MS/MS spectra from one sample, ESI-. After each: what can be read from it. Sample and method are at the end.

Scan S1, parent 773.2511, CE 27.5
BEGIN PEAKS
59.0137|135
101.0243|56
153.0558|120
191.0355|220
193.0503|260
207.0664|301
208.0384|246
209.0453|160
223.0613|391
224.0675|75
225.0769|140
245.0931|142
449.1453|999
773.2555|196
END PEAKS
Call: Best ion formula, uncertain: C34H45O20-.
Peaks:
  773.2555 precursor
  449.1453 C22H25O10-
  225.0769 C11H13O5-
  223.0613 C11H11O5-
  209.0453 C10H9O5-
  208.0384 C10H8O5-•
  207.0664 C11H11O4-
  193.0503 C10H9O4-
  191.0355 C10H7O4-
  153.0558 C8H9O3-
  101.0243 C4H5O3-
  59.0137 C2H3O2-

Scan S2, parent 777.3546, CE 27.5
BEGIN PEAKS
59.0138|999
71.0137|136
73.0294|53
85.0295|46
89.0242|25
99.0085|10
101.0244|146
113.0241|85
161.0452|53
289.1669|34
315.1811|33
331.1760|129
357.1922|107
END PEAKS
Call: Fragments with one fitting formula: 113.0241 C5H5O3-, 101.0244 C4H5O3-, 73.0294 C3H5O2-, 71.0137 C3H3O2-, 59.0138 C2H3O2-.

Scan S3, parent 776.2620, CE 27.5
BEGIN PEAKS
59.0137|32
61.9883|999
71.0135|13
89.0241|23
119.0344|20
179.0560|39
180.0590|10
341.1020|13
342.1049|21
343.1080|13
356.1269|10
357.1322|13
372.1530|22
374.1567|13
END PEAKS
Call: Best ion formula, uncertain: C40H44Cl2N5O7-.

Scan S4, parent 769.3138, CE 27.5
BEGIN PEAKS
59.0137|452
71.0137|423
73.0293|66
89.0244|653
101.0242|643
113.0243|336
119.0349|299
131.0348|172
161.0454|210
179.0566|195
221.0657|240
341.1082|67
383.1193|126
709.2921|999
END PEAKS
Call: Best ion formula, uncertain: C33H53O20-.
Peaks:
  709.2921 C31H49O18- loss of C2H4O2
  383.1193 C14H23O12-
  179.0566 C6H11O6-
  161.0454 C6H9O5-
  131.0348 C5H7O4-
  119.0349 C4H7O4-
  113.0243 C5H5O3-
  101.0242 C4H5O3-
  89.0244 C3H5O3-
  73.0293 C3H5O2-
  71.0137 C3H3O2-
  59.0137 C2H3O2-

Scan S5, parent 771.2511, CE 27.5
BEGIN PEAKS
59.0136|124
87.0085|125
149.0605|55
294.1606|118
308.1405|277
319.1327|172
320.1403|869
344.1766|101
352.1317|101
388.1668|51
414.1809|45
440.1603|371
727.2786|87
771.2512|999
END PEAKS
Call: Fragments with one fitting formula: 87.0085 C3H3O3-, 59.0136 C2H3O2-.

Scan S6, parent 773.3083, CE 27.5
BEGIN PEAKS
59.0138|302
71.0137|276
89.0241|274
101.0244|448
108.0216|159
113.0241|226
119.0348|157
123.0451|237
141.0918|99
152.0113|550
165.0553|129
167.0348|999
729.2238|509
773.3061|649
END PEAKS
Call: Fragments with one fitting formula: 123.0451 C7H7O2-, 113.0241 C5H5O3-, 101.0244 C4H5O3-, 89.0241 C3H5O3-, 71.0137 C3H3O2-, 59.0138 C2H3O2-. Possible markers: 113.0241 (hexuronic acid or hexose fragment), 89.0241 (lactate).

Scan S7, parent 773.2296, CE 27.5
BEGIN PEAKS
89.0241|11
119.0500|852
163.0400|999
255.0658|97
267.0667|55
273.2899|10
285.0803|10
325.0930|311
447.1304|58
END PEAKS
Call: Best ion formula, uncertain: C37H41O18-.
Peaks:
  447.1304 C22H23O10-
  325.0930 C15H17O8-
  267.0667 C16H11O4-
  255.0658 C15H11O4-
  163.0400 C9H7O3-
  119.0500 C8H7O-

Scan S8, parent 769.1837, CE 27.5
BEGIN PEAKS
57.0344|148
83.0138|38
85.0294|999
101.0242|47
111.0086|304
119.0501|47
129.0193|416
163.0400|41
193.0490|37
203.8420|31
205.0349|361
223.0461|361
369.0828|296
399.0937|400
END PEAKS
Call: Fragments with one fitting formula: 111.0086 C5H3O3-, 85.0294 C4H5O2-, 57.0344 C3H5O-.

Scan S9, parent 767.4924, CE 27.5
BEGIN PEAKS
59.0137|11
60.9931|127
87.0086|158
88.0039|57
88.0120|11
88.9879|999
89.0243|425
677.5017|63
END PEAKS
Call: Fragments with one fitting formula: 89.0243 C3H5O3-, 87.0086 C3H3O3-. Possible markers: 89.0243 (lactate).

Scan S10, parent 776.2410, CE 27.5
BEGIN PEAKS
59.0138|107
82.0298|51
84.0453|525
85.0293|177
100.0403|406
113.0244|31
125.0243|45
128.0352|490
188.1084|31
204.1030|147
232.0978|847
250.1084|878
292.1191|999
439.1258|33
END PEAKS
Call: Fragments with one fitting formula: 128.0352 C5H6NO3-, 100.0403 C4H6NO2-, 85.0293 C4H5O2-, 84.0453 C4H6NO-, 82.0298 C4H4NO-, 59.0138 C2H3O2-.

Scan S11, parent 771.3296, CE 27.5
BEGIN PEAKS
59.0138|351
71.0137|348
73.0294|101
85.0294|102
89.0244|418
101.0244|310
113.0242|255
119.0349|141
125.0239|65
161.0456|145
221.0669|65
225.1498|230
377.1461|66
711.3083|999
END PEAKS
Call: Best ion formula, uncertain: C33H55O20-.
Peaks:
  711.3083 C31H51O18- loss of C2H4O2
  377.1461 C16H25O10-
  225.1498 C13H21O3-
  221.0669 C8H13O7-
  161.0456 C6H9O5-
  125.0239 C6H5O3-
  119.0349 C4H7O4-
  113.0242 C5H5O3-
  101.0244 C4H5O3-
  89.0244 C3H5O3-
  85.0294 C4H5O2-
  73.0294 C3H5O2-
  71.0137 C3H3O2-
  59.0138 C2H3O2-

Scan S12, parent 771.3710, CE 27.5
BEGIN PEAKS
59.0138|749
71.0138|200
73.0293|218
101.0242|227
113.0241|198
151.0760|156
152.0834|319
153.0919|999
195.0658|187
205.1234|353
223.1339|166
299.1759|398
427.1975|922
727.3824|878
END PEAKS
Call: Neutral losses: CO2 to 727.3824. Fragments with one fitting formula: 152.0834 C7H10N3O-, 113.0241 C5H5O3-, 101.0242 C4H5O3-, 73.0293 C3H5O2-, 71.0138 C3H3O2-, 59.0138 C2H3O2-. Possible markers: 113.0241 (hexuronic acid or hexose fragment).

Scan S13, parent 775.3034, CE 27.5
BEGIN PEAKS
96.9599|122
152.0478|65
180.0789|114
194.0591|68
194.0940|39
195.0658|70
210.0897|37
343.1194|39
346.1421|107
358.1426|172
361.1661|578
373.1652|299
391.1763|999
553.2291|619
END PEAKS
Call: Best ion formula, uncertain: C35H51O19-.
Peaks:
  553.2291 C27H37O12-
  391.1763 C21H27O7-
  373.1652 C21H25O6-
  361.1661 C20H25O6-
  358.1426 C20H22O6-•
  346.1421 C19H22O6-•
  195.0658 C10H11O4-
  180.0789 C10H12O3-•

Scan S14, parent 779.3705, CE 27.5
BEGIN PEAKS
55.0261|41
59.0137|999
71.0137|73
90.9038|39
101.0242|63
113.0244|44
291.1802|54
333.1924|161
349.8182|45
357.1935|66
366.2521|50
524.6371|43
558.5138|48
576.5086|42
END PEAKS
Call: Best ion formula, uncertain: C36H59O18-.
Peaks:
  357.1935 C18H29O7-
  333.1924 C16H29O7-
  113.0244 C5H5O3-
  101.0242 C4H5O3-
  71.0137 C3H3O2-
  59.0137 C2H3O2-

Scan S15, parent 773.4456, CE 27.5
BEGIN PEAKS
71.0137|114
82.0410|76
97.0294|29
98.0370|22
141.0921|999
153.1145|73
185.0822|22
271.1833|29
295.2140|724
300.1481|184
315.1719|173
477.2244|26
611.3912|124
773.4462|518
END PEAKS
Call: Fragments with one fitting formula: 153.1145 C7H13N4-, 141.0921 C8H13O2-, 82.0410 C3H4N3-, 71.0137 C3H3O2-.

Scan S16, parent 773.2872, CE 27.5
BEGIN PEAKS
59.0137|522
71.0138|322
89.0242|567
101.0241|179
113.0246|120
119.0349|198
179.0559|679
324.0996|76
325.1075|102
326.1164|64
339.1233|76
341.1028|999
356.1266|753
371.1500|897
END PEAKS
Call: Best ion formula, uncertain: C35H49O19-.
Peaks:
  371.1500 C21H23O6-
  356.1266 C20H20O6-•
  341.1028 C19H17O6-
  339.1233 C20H19O5-
  179.0559 C6H11O6-
  119.0349 C4H7O4-
  113.0246 C5H5O3-
  101.0241 C4H5O3-
  89.0242 C3H5O3-
  71.0138 C3H3O2-
  59.0137 C2H3O2-

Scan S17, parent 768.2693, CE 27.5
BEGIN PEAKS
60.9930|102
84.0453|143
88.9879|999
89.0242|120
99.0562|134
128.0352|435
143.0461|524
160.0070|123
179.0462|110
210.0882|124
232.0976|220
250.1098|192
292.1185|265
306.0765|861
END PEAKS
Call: Fragments with one fitting formula: 143.0461 C5H7N2O3-, 128.0352 C5H6NO3-, 99.0562 C4H7N2O-, 89.0242 C3H5O3-, 84.0453 C4H6NO-.

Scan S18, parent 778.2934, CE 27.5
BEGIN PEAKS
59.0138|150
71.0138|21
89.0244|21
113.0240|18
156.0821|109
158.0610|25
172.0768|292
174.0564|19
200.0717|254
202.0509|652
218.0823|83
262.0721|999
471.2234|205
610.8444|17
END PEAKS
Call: Fragments with one fitting formula: 156.0821 C11H10N-, 59.0138 C2H3O2-.

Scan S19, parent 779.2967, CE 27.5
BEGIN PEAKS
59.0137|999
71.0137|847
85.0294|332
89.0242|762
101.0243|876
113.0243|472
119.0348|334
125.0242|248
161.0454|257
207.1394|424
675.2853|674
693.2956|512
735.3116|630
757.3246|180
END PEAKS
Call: Likely formula C34H52O20 ([M-H]-, ion C34H51O20-).
Peaks:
  735.3116 C33H51O18- loss of CO2
  207.1394 C13H19O2-
  161.0454 C6H9O5-
  125.0242 C6H5O3-
  119.0348 C4H7O4-
  113.0243 C5H5O3-
  101.0243 C4H5O3-
  89.0242 C3H5O3-
  85.0294 C4H5O2-
  71.0137 C3H3O2-
  59.0137 C2H3O2-

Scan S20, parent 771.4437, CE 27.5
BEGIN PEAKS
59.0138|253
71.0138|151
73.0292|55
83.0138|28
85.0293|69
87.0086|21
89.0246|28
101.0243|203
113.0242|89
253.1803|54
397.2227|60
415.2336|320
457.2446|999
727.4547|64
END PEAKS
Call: Fragments with one fitting formula: 113.0242 C5H5O3-, 101.0243 C4H5O3-, 85.0293 C4H5O2-, 73.0292 C3H5O2-, 71.0138 C3H3O2-, 59.0138 C2H3O2-.

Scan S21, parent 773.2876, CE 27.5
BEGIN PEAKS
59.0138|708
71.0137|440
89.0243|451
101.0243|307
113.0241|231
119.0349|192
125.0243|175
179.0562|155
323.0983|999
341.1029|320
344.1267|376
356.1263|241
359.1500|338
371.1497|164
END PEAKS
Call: Best ion formula, uncertain: C35H49O19-.
Peaks:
  371.1497 C21H23O6-
  359.1500 C20H23O6-
  356.1263 C20H20O6-•
  344.1267 C19H20O6-•
  341.1029 C19H17O6-
  323.0983 C12H19O10-
  179.0562 C6H11O6-
  125.0243 C6H5O3-
  119.0349 C4H7O4-
  113.0241 C5H5O3-
  101.0243 C4H5O3-
  89.0243 C3H5O3-
  71.0137 C3H3O2-
  59.0138 C2H3O2-

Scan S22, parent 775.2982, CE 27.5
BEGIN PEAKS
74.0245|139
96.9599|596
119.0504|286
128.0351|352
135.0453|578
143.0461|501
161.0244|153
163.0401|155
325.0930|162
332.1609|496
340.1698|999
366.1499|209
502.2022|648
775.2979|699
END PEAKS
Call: Fragments with one fitting formula: 143.0461 C5H7N2O3-, 128.0351 C5H6NO3-, 74.0245 C2H4NO2-.

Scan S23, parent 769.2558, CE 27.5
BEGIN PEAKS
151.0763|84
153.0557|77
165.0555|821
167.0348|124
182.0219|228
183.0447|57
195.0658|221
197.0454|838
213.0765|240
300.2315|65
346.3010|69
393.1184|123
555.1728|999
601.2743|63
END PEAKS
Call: Best ion formula, uncertain: C35H45O19-.
Peaks:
  555.1728 C25H31O14-
  393.1184 C19H21O9-
  213.0765 C10H13O5-
  197.0454 C9H9O5-
  195.0658 C10H11O4-
  183.0447 C12H7O2-
  182.0219 C8H6O5-•
  167.0348 C8H7O4-
  165.0555 C9H9O3-
  153.0557 C8H9O3-
  151.0763 C9H11O2-

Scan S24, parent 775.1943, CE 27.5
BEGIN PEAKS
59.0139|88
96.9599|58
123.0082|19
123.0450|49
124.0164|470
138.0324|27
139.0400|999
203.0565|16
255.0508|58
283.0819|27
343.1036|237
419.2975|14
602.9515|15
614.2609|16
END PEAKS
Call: Fragments with one fitting formula: 139.0400 C7H7O3-, 59.0139 C2H3O2-.

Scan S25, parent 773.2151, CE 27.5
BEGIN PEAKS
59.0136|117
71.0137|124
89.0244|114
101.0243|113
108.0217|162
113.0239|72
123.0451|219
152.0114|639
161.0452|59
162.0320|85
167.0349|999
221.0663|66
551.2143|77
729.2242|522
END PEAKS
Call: Likely formula C33H42O21 ([M-H]-, ion C33H41O21-). Likely class: Tannins.
Peaks:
  729.2242 C32H41O19- loss of CO2
  551.2143 C27H35O12-
  221.0663 C8H13O7-
  167.0349 C8H7O4-
  161.0452 C6H9O5-
  152.0114 C7H4O4-•
  123.0451 C7H7O2-
  113.0239 C5H5O3-
  108.0217 C6H4O2-•
  101.0243 C4H5O3-
  89.0244 C3H5O3-
  71.0137 C3H3O2-
  59.0136 C2H3O2-

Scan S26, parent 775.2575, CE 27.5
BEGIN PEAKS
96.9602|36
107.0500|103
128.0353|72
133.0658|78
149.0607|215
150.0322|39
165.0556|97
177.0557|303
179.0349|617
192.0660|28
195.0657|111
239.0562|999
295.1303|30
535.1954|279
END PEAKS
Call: Fragments with one fitting formula: 128.0353 C5H6NO3-, 107.0500 C7H7O-.

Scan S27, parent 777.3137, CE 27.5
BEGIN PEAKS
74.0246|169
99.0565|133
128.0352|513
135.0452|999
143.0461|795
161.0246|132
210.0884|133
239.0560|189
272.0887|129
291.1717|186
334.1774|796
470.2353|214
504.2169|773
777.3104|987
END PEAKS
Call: Fragments with one fitting formula: 143.0461 C5H7N2O3-, 128.0352 C5H6NO3-, 99.0565 C4H7N2O-, 74.0246 C2H4NO2-. Possible markers: 74.0246 (glycinate).

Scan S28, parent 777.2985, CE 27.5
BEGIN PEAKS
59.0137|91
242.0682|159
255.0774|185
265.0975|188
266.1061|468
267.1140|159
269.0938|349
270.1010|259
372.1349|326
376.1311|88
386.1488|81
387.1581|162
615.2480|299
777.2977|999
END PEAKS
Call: Neutral losses: C6H10O5 to 615.2480. Fragments with one fitting formula: 59.0137 C2H3O2-.

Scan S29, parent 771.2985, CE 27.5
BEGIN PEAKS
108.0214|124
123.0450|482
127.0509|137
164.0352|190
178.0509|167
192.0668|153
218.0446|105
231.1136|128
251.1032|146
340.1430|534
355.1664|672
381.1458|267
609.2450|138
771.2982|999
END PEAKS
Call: Neutral losses: C6H10O5 to 609.2450. Fragments with one fitting formula: 123.0450 C7H7O2-.

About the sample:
Source given for the study: Selaginella moellendorffii
Mass spectrometer: Q Exactive
Dataset: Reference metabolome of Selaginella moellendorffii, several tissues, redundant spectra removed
